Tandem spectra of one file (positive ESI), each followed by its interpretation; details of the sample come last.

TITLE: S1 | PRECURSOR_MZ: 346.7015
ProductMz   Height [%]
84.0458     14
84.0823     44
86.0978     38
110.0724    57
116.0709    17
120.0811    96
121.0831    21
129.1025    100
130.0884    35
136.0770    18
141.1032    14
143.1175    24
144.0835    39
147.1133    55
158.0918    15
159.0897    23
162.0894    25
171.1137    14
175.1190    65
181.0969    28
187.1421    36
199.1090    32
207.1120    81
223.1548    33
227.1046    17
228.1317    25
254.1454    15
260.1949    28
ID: Fragments with one fitting formula: 141.1032 C7H13N2O+, 129.1025 C6H13N2O+, 120.0811 C8H10N+, 116.0709 C5H10NO2+. Possible markers: 120.0811 (phenylalanine immonium). No formula scored well. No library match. Observed at 4.0 min.

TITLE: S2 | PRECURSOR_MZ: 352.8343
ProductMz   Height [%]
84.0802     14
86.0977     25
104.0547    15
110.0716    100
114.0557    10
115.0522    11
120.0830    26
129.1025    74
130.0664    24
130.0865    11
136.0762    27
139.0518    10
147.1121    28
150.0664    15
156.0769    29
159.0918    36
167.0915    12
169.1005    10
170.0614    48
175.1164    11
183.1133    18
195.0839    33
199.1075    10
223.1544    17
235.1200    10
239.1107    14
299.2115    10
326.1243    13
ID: Fragments with one fitting formula: 147.1121 C6H15N2O2+, 136.0762 C8H10NO+, 130.0865 C6H12NO2+, 129.1025 C6H13N2O+, 114.0557 C5H8NO2+, 84.0802 C5H10N+. Possible markers: 136.0762 (tyrosine immonium). No formula scored well. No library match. Observed at 4.0 min.

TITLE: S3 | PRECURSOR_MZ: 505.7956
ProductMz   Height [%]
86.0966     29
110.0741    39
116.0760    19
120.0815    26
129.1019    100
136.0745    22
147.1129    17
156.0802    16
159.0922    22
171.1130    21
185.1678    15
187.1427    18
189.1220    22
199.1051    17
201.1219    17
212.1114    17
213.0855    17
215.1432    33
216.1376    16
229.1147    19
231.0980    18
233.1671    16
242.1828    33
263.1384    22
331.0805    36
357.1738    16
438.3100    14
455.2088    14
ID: Fragments with one fitting formula: 156.0802 C11H10N+, 147.1129 C6H15N2O2+, 120.0815 C8H10N+, 86.0966 C5H12N+. Possible markers: 120.0815 (phenylalanine immonium), 86.0966 (leucine or isoleucine immonium). No formula scored well. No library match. Observed at 4.0 min.

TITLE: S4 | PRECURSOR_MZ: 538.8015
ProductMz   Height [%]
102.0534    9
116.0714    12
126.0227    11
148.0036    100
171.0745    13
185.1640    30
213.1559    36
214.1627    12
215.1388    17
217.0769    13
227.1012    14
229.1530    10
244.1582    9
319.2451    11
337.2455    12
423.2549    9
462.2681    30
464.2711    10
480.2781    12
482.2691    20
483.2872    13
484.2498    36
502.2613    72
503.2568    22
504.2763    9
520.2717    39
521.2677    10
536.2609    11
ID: Fragments with one fitting formula: 116.0714 C5H10NO2+. No formula scored well. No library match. Observed at 4.0 min.

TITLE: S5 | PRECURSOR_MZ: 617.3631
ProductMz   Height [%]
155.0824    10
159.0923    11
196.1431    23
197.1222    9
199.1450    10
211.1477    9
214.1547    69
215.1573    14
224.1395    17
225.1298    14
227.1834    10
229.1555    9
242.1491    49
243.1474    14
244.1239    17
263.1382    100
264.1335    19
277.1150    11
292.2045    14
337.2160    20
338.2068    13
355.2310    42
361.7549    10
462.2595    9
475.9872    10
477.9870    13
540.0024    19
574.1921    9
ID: C31H49N6O7+; most likely C31H48N6O7 as [M+H]+. No structure assigned. Class: Polypeptides. This scan alone may not settle the call. Observed at 4.5 min.
Fragment ions: 462.2595 C24H36N3O6+; 355.2310 C12H31N6O6+; 338.2068 C17H28N3O4+; 337.2160 C23H29O2+; 292.2045 C21H26N+; 277.1150 C9H17N4O6+; 264.1335 C13H18N3O3+; 263.1382 C14H19N2O3+; 244.1239 C5H18N5O6+; 242.1491 C11H20N3O3+; 229.1555 C11H21N2O3+; 224.1395 C11H18N3O2+; 214.1547 C10H20N3O2+; 211.1477 C16H19+; 199.1450 C10H19N2O2+; 196.1431 C8H16N6+•; 159.0923 C10H11N2+; 155.0824 C7H11N2O2+

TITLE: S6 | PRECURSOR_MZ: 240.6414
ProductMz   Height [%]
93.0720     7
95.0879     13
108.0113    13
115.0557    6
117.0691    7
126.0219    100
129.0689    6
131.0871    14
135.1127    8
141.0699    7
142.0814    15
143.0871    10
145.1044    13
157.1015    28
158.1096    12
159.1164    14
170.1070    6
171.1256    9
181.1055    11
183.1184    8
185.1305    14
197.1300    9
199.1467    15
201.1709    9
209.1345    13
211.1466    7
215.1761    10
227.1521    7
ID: No formula scored well. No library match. Observed at 4.6 min.

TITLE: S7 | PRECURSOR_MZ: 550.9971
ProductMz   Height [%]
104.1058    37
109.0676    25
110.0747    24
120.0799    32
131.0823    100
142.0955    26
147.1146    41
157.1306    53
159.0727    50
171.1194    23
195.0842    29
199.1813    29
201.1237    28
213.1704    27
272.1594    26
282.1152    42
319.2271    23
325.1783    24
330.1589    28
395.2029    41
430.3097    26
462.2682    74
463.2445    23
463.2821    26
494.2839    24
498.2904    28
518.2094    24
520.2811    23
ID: No formula scored well. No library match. Observed at 4.8 min.

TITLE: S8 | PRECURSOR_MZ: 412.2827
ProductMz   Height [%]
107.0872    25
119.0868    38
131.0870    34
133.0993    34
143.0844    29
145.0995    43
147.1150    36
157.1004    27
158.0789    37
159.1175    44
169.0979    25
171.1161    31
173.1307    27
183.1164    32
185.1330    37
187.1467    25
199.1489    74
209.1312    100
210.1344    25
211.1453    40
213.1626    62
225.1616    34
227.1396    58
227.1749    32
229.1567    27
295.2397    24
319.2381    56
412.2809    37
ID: Ion formula C26H38NO3+; adduct and structure open. May be an in-source fragment. Observed at 5.0 min.

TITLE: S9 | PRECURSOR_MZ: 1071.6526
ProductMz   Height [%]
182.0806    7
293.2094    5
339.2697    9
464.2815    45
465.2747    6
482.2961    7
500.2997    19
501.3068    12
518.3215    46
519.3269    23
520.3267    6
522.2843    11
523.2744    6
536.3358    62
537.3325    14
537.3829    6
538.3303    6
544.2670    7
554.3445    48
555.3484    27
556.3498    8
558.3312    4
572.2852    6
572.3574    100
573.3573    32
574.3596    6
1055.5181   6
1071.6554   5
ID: Ion formula probably C52H101N2O16P2+. This ion alone may not settle the call. Some main peaks are unassigned, so the spectrum may be mixed. Observed at 5.2 min.

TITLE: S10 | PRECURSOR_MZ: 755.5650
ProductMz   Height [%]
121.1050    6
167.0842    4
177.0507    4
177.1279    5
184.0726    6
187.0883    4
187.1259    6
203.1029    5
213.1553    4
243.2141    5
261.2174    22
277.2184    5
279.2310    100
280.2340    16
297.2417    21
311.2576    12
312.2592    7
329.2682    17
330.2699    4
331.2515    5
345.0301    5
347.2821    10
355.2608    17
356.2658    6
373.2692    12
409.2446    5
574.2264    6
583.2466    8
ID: Formula candidates: C42H80N2O7P+ 0.17. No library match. Observed at 5.5 min.

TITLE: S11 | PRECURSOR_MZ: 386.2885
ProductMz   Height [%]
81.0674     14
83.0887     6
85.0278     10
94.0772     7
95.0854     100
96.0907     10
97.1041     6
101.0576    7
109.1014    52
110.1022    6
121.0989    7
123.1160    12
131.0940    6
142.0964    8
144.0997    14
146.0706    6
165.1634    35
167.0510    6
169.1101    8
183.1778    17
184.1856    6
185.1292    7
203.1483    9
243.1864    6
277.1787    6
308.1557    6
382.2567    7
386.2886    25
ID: Formula candidates: C21H40NO5+ 0.61. Assuming C21H40NO5+: fragments: 165.1634 C12H21+, 123.1160 C9H15+, 109.1014 C8H13+, 95.0854 C7H11+, 85.0278 C4H5O2+. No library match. Observed at 5.7 min.

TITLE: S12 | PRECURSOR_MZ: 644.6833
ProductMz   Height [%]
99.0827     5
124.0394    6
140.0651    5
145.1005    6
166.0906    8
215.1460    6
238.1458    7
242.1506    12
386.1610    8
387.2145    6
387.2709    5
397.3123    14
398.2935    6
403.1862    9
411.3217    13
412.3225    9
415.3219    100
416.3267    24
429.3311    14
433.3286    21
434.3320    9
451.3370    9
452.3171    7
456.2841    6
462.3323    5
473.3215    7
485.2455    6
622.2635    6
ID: Fragments with one fitting formula: 145.1005 C11H13+. No formula scored well. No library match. Observed at 5.7 min.

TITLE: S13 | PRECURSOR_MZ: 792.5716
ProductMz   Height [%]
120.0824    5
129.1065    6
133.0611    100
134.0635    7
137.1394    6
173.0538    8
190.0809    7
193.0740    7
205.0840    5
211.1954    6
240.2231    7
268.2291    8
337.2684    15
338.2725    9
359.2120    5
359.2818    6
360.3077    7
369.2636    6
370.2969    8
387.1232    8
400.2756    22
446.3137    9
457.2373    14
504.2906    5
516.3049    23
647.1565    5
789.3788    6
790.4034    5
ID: Ion formula probably C42H83NO10P+. Observed at 6.2 min.

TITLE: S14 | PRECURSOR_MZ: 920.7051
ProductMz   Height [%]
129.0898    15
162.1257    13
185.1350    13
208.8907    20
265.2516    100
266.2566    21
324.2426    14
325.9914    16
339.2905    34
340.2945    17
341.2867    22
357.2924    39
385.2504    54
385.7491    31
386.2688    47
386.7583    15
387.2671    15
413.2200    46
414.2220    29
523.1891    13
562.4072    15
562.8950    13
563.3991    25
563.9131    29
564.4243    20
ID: Ion formula probably C54H99NO8P+. Observed at 8.5 min.
Fragment ions: 385.2504 C21H38O4P+; 339.2905 C21H39O3+; 265.2516 C18H33O+
Ranked candidates for C54H98NO8P [M+H]+: CCC=CCC=CCC=CCCCCCCCC(=O)NCCOP(=O)(O)OCC(COC=CCCCCCCCCC(C)C)OC(=O)CCCCC=CCCCCCCCCCCC: 0.15; CCC=CCC=CCC=CCCCCCCCC(=O)NCCOP(=O)(O)OCC(COC=CCCCCCCCCC(C)C)OC(=O)CCCCCCCC=CCCCCCCCC: 0.09; CCC=CCC=CCC=CCCCCCCCC(=O)NCCOP(=O)(O)OCC(COC=CCCCCCCCCC(C)C)OC(=O)CCCCCCCCCC=CCCCCCC: 0.09; CCCCCC=CCC=CCC=CCCCCC(=O)NCCOP(=O)(O)OCC(COC=CCCCCCCCCC(C)C)OC(=O)CCCCC=CCCCCCCCCCCC: 0.09; CCCCCC=CCC=CCC=CCCCCC(=O)NCCOP(=O)(O)OCC(COC=CCCCCCCCCC(C)C)OC(=O)CCCCCCCC=CCCCCCCCC: 0.05; none of these: 0.53

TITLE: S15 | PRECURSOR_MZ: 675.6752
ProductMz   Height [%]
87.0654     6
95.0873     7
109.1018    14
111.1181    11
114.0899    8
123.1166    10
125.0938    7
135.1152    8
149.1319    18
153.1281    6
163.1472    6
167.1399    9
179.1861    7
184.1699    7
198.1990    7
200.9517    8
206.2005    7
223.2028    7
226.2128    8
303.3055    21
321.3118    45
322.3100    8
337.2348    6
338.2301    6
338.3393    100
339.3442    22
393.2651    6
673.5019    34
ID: Ion formula C44H87N2O2+; adduct and structure open. This scan alone may not settle the call. Observed at 9.8 min.

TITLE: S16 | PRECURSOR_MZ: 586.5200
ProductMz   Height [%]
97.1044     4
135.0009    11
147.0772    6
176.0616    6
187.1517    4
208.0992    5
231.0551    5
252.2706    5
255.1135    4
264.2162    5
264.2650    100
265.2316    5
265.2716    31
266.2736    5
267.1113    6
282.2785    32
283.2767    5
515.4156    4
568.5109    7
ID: Ion formula probably C38H68NO3+. This scan alone may not settle the call. Some main peaks are unassigned, so the spectrum may be mixed. Observed at 10.9 min.

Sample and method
Organism or sample type: Mus musculus
MS platform: maXis 4G
Material: jejunum
Extract: methanol-water (7:3)
Treatment: glycocholic acid gavage
Dataset: Bile acids gavage experiment
Accession: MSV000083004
